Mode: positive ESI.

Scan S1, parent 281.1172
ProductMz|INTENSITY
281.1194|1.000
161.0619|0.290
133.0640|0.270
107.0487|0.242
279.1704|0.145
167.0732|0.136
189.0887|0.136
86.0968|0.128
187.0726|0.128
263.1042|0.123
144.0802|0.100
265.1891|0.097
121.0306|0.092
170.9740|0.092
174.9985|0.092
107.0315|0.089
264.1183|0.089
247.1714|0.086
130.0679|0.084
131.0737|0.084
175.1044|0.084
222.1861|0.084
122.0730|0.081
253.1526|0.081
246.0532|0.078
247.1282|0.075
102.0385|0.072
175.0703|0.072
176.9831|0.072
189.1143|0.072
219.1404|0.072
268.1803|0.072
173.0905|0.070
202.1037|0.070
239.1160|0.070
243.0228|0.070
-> Neutral losses: H2S to 247.1282. Small ions: 86.0968 C5H12N+. Possible markers: 86.0968 (leucine or isoleucine immonium). Candidate ion formulas, none certain: C10H21N2O5S+ (55% of fragment height). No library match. Retention time: 2.8 min.

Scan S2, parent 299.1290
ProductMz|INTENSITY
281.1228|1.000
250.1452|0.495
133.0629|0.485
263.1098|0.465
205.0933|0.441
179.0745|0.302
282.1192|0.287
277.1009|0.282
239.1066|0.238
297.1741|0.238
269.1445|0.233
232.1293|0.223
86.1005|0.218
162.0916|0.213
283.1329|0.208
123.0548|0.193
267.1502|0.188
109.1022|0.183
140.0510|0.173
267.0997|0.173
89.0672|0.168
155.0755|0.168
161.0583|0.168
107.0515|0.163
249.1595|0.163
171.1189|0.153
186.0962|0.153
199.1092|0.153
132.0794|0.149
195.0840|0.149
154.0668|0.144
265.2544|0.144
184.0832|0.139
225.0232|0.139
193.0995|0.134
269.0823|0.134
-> Best ion formula, uncertain: C18H19O4+. Much of the strong signal is not assigned to this ion. Retention time: 2.8 min.

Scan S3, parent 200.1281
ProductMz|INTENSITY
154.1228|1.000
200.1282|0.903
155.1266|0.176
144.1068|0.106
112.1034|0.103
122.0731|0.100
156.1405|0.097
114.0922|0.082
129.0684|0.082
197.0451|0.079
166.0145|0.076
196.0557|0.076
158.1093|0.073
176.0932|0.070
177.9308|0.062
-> Ion C10H18NO3+, likely [M+H]+ of C10H17NO3; structure open. (p = 0.72). Retention time: 2.9 min.
Fragment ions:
  m/z 114.0922 C6H12NO+ loss of C4H6O2
  m/z 154.1228 C9H16NO+ loss of CH2O2
  m/z 200.1282 precursor

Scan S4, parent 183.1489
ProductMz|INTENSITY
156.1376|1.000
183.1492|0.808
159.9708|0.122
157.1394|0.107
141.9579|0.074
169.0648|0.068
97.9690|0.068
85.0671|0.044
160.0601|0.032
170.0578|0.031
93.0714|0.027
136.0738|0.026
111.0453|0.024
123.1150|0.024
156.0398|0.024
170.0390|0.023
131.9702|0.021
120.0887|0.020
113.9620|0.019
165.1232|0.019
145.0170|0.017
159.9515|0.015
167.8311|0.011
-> Ion C10H19N2O+, likely [M+H]+ of C10H18N2O; structure open. This scan alone may not settle the call. (p = 0.90). Retention time: 3.0 min.
Fragment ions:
  m/z 156.1376 C9H18NO+ loss of HCN
  m/z 183.1492 precursor

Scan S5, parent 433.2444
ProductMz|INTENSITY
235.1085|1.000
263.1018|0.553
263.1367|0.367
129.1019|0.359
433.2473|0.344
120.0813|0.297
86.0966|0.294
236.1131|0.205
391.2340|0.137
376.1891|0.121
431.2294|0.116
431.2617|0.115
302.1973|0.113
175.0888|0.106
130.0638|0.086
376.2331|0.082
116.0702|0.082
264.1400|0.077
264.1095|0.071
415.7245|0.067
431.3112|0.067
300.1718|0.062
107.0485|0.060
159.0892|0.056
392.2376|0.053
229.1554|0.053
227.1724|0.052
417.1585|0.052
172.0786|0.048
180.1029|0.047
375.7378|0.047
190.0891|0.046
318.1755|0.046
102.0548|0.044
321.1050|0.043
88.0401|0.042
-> Neutral losses: C2H2O to 391.2340. Small ions: 120.0813 C8H10N+, 116.0702 C5H10NO2+, 86.0966 C5H12N+. Possible markers: 120.0813 (phenylalanine immonium), 86.0966 (leucine or isoleucine immonium). Formula: undetermined. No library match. Retention time: 3.2 min.

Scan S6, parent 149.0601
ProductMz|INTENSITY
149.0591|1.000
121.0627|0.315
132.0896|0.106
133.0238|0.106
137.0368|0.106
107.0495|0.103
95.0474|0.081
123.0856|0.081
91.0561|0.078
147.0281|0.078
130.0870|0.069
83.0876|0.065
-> Ion C9H9O2+, likely [M+H]+ of C9H8O2; structure open. Retention time: 3.2 min.

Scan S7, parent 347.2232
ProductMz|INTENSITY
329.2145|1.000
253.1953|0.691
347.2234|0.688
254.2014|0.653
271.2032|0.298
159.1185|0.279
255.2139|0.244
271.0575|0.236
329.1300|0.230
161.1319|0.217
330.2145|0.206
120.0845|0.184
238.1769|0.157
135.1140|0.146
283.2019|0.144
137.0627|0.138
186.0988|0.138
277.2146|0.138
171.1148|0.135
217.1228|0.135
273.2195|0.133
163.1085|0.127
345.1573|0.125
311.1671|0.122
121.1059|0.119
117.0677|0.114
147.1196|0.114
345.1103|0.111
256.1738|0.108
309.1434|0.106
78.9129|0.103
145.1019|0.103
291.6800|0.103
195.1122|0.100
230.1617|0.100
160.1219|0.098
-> Ion formula C21H31O4+; adduct and structure open. Retention time: 3.3 min.

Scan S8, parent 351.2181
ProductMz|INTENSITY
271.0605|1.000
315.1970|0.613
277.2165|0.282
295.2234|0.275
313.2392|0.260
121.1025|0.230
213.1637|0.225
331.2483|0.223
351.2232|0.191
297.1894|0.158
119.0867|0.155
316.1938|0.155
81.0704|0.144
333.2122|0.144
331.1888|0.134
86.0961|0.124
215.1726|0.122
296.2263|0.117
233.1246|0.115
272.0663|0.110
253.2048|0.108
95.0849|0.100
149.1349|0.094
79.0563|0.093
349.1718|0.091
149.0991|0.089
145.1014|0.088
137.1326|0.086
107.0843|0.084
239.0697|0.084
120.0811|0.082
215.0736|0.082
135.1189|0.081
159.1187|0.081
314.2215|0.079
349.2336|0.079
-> Neutral losses: 2 H2O to 315.1970, C2H2O3 to 277.2165. Small ions: 145.1014 C11H13+, 137.1326 C10H17+, 121.1025 C9H13+, 120.0811 C8H10N+, 119.0867 C9H11+, 86.0961 C5H12N+, 81.0704 C6H9+. Formula: undetermined. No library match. Retention time: 3.3 min.

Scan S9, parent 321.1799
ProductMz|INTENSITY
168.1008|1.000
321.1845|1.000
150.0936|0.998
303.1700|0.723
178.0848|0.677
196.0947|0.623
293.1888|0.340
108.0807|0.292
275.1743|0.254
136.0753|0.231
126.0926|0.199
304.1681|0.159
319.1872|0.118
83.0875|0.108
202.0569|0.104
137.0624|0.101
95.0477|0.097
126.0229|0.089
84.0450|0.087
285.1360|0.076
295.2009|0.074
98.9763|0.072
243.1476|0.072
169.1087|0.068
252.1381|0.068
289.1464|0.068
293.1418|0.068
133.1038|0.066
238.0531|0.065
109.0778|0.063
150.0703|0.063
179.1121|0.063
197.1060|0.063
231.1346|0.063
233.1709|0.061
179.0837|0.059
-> Neutral losses: H2O to 303.1700, CH2O2 to 275.1743. Small ions: 126.0926 C7H12NO+, 108.0807 C7H10N+, 84.0450 C4H6NO+. Formula: undetermined. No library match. Retention time: 3.4 min.

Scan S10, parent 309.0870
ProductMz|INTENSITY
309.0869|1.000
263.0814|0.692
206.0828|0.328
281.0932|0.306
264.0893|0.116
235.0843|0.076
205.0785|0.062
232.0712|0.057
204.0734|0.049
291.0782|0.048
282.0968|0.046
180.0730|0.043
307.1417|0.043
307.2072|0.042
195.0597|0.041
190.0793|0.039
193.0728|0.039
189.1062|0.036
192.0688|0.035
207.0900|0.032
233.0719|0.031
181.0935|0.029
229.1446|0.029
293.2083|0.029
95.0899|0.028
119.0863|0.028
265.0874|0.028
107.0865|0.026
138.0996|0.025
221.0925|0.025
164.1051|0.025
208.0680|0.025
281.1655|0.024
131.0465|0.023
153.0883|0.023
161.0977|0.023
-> [M+H]+ of C17H12N2O4; a weak lead is Flazin, O=C(O)c1cc2c([nH]c3ccccc32)c(-c2ccc(CO)o2)n1 or something close to it. Likely class: Harmala alkaloids. (p = 0.52). Retention time: 3.6 min.
Possible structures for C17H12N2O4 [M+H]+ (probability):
  Flazin, O=C(O)c1cc2c([nH]c3ccccc32)c(-c2ccc(CO)o2)n1: 0.45
  something else: 0.55
Fragment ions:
  m/z 207.0900 C14H11N2+
  m/z 233.0719 C15H9N2O+ loss of C2H4O3
  m/z 263.0814 C16H11N2O2+ loss of CH2O2
  m/z 281.0932 C16H13N2O3+ loss of CO
  m/z 291.0782 C17H11N2O3+ loss of H2O
  m/z 309.0869 precursor

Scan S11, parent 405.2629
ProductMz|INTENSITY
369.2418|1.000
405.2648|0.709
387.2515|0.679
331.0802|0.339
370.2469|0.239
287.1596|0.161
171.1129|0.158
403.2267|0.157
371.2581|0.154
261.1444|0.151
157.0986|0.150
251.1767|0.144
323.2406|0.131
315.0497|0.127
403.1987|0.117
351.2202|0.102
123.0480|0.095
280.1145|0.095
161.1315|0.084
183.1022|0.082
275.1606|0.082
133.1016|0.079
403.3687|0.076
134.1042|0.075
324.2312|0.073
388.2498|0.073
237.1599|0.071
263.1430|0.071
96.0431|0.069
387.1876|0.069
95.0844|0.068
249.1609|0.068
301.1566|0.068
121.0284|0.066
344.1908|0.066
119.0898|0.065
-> Ion C24H37O5+, likely [M+H]+ of C24H36O5; structure open. Retention time: 3.8 min.

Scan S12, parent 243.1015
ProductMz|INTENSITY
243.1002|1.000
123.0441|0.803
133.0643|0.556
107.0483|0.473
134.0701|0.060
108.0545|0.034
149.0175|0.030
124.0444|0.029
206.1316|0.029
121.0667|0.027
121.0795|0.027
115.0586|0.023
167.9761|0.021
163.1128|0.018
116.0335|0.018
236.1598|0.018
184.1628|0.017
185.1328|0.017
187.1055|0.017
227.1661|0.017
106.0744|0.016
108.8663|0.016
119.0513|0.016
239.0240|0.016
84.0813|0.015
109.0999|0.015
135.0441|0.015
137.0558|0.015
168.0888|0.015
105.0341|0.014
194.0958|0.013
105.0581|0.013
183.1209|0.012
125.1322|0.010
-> Ion C15H15O3+, likely [M+H]+ of C15H14O3; structure open. This scan alone may not settle the call. (p = 0.78). Retention time: 4.0 min.
Possible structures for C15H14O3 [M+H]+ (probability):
  Equol, Oc1ccc(C2COc3cc(O)ccc3C2)cc1: 0.32
  3-(3-hydroxyphenyl)-3,4-dihydro-2H-1-benzopyran-7-ol, Oc1cccc(C2COc3cc(O)ccc3C2)c1: 0.12
  2-(2-hydroxyphenyl)-3,4-dihydro-2H-chromen-7-ol, Oc1ccc2c(c1)OC(c1ccccc1O)CC2: 0.03
  something else: 0.53
Fragment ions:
  m/z 107.0483 C7H7O+
  m/z 123.0441 C7H7O2+
  m/z 133.0643 C9H9O+
  m/z 243.1002 precursor

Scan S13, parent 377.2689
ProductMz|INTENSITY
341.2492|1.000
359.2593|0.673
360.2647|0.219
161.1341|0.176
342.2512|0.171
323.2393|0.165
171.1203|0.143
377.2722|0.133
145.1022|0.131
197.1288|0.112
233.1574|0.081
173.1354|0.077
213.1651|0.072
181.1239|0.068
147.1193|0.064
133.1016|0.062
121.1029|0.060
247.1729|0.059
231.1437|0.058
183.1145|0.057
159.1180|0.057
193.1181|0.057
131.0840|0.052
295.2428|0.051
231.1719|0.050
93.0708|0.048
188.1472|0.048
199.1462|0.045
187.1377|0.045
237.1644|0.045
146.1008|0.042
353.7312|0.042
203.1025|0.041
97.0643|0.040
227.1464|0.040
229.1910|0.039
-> Ion C23H37O4+, likely [M+H]+ of C23H36O4; structure open. Likely class: Steroids and steroid derivatives. (p = 0.77). Retention time: 4.1 min.
Fragment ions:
  m/z 93.0708 C7H9+
  m/z 97.0643 C6H9O+
  m/z 133.1016 C10H13+
  m/z 145.1022 C11H13+
  m/z 159.1180 C12H15+
  m/z 181.1239 C11H17O2+
  m/z 213.1651 C16H21+
  m/z 295.2428 C22H31+ loss of CH6O4
  m/z 323.2393 C23H31O+ loss of 3 H2O
  m/z 341.2492 C23H33O2+ loss of 2 H2O
  m/z 359.2593 C23H35O3+ loss of H2O
  m/z 377.2722 precursor

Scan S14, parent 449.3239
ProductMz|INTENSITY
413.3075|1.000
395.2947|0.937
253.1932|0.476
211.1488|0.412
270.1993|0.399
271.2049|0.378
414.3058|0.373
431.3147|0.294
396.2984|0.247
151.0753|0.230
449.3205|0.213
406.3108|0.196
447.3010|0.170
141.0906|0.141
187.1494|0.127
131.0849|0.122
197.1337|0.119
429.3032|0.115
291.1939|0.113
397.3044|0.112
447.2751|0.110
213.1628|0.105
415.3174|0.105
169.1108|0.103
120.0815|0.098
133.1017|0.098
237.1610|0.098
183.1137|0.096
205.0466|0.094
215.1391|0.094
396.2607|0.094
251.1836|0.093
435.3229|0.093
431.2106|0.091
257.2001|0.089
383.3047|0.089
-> Best ion formula, uncertain: C27H45O5+. Likely class: Steroids and steroid derivatives. (p = 0.60). Retention time: 4.2 min.
Fragment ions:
  m/z 131.0849 C10H11+
  m/z 133.1017 C10H13+
  m/z 141.0906 C8H13O2+
  m/z 151.0753 C9H11O2+
  m/z 187.1494 C14H19+
  m/z 197.1337 C15H17+
  m/z 211.1488 C16H19+
  m/z 213.1628 C16H21+
  m/z 251.1836 C12H27O5+
  m/z 271.2049 C19H27O+
  m/z 291.1939 C18H27O3+
  m/z 395.2947 C27H39O2+ loss of 3 H2O
  m/z 413.3075 C27H41O3+ loss of 2 H2O
  m/z 431.3147 C27H43O4+ loss of H2O

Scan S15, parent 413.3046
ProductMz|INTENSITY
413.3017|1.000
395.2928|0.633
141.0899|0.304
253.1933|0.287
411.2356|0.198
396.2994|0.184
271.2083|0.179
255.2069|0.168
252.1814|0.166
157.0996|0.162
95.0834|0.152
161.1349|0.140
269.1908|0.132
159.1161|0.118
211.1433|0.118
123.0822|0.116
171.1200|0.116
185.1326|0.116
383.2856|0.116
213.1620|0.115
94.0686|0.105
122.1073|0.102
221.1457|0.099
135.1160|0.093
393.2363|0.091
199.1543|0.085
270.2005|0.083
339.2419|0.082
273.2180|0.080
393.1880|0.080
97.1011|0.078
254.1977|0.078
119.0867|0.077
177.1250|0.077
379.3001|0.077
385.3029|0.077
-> Ion formula C27H41O3+; adduct and structure open. Retention time: 4.2 min.

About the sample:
Organism: Mus musculus
Mass spectrometer: Bruker impact HD (Q-TOF)
Preparation in this study: Untargeted LC-MS/MS on a Bruker impact HD Q-TOF of extracts from maternal and fetal tissues, serum, urine, feces and cecal content.
Material: cecum
Time: embryonic day 17.5
Title: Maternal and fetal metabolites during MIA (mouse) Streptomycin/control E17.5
